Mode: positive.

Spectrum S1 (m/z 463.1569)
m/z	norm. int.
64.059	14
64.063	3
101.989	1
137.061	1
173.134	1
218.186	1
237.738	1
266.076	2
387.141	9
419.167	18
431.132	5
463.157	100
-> No formula scored well. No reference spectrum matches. Eluted at 108 s.

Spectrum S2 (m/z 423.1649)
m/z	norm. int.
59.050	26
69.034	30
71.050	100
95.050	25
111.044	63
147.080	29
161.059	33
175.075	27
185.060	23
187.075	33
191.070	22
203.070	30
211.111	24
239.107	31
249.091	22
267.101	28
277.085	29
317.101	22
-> Low-mass fragments fit 147.080 C10H11O+, 111.044 C6H7O2+, 95.050 C6H7O+, 69.034 C4H5O+. No formula scored well. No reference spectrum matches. Eluted at 108 s.

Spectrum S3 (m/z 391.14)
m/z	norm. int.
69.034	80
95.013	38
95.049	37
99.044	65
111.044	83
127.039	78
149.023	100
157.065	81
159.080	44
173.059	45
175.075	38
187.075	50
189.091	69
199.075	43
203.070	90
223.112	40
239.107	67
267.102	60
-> Low-mass fragments fit 159.080 C11H11O+, 149.023 C8H5O3+, 127.039 C6H7O3+, 111.044 C6H7O2+, 99.044 C5H7O2+, 95.049 C6H7O+, 95.013 C5H3O2+, 69.034 C4H5O+. Possible markers: 149.023 (phthalate). No formula scored well. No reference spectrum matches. Eluted at 108 s.

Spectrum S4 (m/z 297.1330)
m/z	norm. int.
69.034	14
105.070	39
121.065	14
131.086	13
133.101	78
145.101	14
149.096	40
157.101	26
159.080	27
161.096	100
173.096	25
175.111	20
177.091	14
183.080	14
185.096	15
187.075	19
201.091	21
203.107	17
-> Low-mass fragments fit 161.096 C11H13O+, 159.080 C11H11O+, 157.101 C12H13+, 149.096 C10H13O+, 145.101 C11H13+, 133.101 C10H13+, 131.086 C10H11+, 121.065 C8H9O+, 105.070 C8H9+, 69.034 C4H5O+. No formula scored well. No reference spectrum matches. Eluted at 109 s.

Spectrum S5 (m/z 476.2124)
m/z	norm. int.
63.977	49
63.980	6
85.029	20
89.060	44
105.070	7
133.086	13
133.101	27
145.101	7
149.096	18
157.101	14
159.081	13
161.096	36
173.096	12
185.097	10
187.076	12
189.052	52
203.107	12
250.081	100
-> Low-mass fragments fit 173.096 C12H13O+, 161.096 C11H13O+, 157.101 C12H13+, 149.096 C10H13O+, 145.101 C11H13+, 133.101 C10H13+, 133.086 C6H13O3+, 105.070 C8H9+, 89.060 C4H9O2+, 85.029 C4H5O2+. Possible markers: 89.060 (polyethylene glycol unit). No formula scored well. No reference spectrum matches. Eluted at 109 s.

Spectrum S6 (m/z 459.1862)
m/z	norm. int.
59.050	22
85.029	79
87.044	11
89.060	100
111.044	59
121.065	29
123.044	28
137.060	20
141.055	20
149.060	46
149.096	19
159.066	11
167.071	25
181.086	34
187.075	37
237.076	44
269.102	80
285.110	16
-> Low-mass fragments fit 167.071 C9H11O3+, 159.066 C7H11O4+, 149.096 C10H13O+, 141.055 C7H9O3+, 123.044 C7H7O2+, 121.065 C8H9O+, 111.044 C6H7O2+, 89.060 C4H9O2+, 87.044 C4H7O2+, 85.029 C4H5O2+. Possible markers: 89.060 (polyethylene glycol unit). No formula scored well. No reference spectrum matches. Eluted at 109 s.

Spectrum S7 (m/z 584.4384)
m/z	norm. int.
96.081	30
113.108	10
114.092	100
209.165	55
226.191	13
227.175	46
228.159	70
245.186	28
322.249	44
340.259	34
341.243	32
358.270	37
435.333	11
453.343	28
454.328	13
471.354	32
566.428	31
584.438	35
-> Low-mass fragments fit 114.092 C6H12NO+, 113.108 C6H13N2+, 96.081 C6H10N+. No formula scored well. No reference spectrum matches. Eluted at 112 s.

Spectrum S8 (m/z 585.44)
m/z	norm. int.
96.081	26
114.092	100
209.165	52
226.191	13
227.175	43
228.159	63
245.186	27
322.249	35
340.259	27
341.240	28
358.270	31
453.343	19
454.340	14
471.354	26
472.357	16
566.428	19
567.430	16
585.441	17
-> Tentatively NCCCCCC(=O)NCCCCCC(=O)NCCCCCC(=O)NCCCCCC(=O)NCCCCCC(=O)O (C30H57N5O6, [M+H]+). What was isolated is the M+1 isotope of that ion. Confidence 0.64. Eluted at 112 s.

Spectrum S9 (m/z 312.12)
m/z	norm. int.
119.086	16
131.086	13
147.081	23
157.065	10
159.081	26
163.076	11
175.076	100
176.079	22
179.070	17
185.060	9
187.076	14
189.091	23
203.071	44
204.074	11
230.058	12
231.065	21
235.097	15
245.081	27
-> Likely calcium adduct ion: CaC9H24N2O7+. Confidence 0.51. Eluted at 112 s.

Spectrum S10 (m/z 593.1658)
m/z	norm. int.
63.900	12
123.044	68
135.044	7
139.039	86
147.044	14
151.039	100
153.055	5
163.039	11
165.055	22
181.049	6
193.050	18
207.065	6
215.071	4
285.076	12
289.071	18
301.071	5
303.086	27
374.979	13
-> Low-mass fragments fit 153.055 C8H9O3+, 139.039 C7H7O3+, 123.044 C7H7O2+. No formula scored well. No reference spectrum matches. Eluted at 113 s.

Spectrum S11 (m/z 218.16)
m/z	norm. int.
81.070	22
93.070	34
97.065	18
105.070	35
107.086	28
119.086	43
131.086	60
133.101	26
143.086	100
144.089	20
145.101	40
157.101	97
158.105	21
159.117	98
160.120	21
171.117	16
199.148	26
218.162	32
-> No formula scored well. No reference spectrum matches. Eluted at 114 s.

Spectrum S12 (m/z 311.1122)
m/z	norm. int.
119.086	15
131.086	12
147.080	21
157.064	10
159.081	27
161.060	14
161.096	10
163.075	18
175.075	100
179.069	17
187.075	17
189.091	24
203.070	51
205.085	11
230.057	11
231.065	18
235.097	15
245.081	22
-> Low-mass fragments fit 147.080 C10H11O+, 131.086 C10H11+, 119.086 C9H11+. No formula scored well. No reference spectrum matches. Eluted at 115 s.

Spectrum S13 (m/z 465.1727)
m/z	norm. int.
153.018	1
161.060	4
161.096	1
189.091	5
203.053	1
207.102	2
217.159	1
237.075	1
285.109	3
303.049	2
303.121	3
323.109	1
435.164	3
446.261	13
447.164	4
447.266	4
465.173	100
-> No formula scored well. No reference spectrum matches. Eluted at 116 s.

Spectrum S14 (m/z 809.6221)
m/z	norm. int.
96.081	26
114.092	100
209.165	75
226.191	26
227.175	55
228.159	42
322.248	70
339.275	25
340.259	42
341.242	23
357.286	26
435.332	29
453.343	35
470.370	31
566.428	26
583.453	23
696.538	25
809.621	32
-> Low-mass fragments fit 114.092 C6H12NO+, 96.081 C6H10N+. No formula scored well. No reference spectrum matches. Eluted at 116 s.

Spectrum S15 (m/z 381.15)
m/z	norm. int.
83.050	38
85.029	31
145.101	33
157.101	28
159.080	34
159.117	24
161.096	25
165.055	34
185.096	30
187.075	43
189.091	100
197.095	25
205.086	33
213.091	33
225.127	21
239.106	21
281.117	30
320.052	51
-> Low-mass fragments fit 159.117 C12H15+, 157.101 C12H13+, 145.101 C11H13+, 85.029 C4H5O2+, 83.050 C5H7O+. No formula scored well. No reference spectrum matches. Eluted at 116 s.

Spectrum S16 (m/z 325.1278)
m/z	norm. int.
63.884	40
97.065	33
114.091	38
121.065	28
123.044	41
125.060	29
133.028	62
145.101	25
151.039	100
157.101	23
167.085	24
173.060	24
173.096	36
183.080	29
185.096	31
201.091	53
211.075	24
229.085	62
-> Low-mass fragments fit 173.096 C12H13O+, 157.101 C12H13+, 151.039 C8H7O3+, 145.101 C11H13+, 125.060 C7H9O2+, 123.044 C7H7O2+, 121.065 C8H9O+, 114.091 C6H12NO+, 97.065 C6H9O+. No formula scored well. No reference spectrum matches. Eluted at 117 s.

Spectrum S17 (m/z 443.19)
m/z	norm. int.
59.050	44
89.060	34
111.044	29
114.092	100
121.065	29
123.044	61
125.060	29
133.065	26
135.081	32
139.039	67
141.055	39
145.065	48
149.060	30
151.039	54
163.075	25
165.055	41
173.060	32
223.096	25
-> Low-mass fragments fit 141.055 C7H9O3+, 139.039 C7H7O3+, 135.081 C9H11O+, 125.060 C7H9O2+, 123.044 C7H7O2+, 121.065 C8H9O+, 114.092 C6H12NO+, 111.044 C6H7O2+, 89.060 C4H9O2+. Possible markers: 89.060 (polyethylene glycol unit). No formula scored well. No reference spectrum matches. Eluted at 118 s.

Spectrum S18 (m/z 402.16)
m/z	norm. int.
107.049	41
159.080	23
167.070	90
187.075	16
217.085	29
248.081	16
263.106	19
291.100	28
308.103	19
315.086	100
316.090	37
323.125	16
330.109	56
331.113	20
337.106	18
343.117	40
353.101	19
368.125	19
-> Likely calcium adduct ion: CaC14H34O8S+. Confidence 0.70. Eluted at 118 s.

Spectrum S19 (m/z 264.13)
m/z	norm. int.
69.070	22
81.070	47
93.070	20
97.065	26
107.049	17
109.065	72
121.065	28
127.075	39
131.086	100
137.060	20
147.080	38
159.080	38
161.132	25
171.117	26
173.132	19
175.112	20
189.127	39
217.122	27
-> Low-mass fragments fit 127.075 C7H11O2+, 121.065 C8H9O+. No formula scored well. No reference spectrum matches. Eluted at 119 s.

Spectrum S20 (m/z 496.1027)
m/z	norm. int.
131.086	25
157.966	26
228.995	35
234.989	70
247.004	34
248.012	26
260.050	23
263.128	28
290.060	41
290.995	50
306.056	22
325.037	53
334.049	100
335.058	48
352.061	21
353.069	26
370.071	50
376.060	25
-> Low-mass fragments fit 131.086 C10H11+. No formula scored well. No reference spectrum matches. Eluted at 120 s.

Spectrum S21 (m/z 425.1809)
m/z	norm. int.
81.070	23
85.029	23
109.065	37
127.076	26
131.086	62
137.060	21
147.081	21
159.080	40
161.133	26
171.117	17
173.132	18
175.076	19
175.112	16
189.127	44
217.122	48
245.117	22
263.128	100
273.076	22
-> Low-mass fragments fit 173.132 C13H17+, 171.117 C13H15+, 161.133 C12H17+, 137.060 C8H9O2+, 131.086 C10H11+, 127.076 C7H11O2+, 109.065 C7H9O+, 85.029 C4H5O2+, 81.070 C6H9+. No formula scored well. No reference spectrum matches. Eluted at 120 s.

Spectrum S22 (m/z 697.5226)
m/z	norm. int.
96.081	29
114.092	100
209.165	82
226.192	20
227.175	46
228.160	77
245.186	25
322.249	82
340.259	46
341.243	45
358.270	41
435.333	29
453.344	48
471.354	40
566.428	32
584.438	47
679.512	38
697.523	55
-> Low-mass fragments fit 114.092 C6H12NO+, 96.081 C6H10N+. No formula scored well. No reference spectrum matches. Eluted at 120 s.

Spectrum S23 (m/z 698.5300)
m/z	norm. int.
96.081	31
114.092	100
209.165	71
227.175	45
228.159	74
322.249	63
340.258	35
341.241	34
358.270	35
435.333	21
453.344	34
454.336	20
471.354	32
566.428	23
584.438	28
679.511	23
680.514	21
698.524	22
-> Low-mass fragments fit 114.092 C6H12NO+, 96.081 C6H10N+. No formula scored well. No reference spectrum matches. Eluted at 121 s.

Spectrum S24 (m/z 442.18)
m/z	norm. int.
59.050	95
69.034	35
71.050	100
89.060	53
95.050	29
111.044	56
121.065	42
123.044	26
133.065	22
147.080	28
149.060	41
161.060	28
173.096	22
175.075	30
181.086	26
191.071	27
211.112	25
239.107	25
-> Best ion formula, uncertain: C21H29O10+. What was isolated is the M+1 isotope of that ion. Confidence 0.72. Eluted at 122 s.

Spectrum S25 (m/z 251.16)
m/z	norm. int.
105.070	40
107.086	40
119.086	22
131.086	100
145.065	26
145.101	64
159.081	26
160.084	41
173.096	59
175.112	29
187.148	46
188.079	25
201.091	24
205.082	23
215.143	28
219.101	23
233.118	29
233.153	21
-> Low-mass fragments fit 107.086 C8H11+, 105.070 C8H9+. No formula scored well. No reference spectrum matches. Eluted at 122 s.

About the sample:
Organism or sample type: Euphorbiaceae
Acquired on: Q-Exactive Plus
Preparation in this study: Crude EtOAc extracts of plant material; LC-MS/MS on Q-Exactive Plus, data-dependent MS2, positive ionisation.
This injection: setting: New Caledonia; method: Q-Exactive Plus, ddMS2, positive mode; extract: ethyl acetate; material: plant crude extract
Dataset: New Caledonian Euphorbiaceae part2
Repository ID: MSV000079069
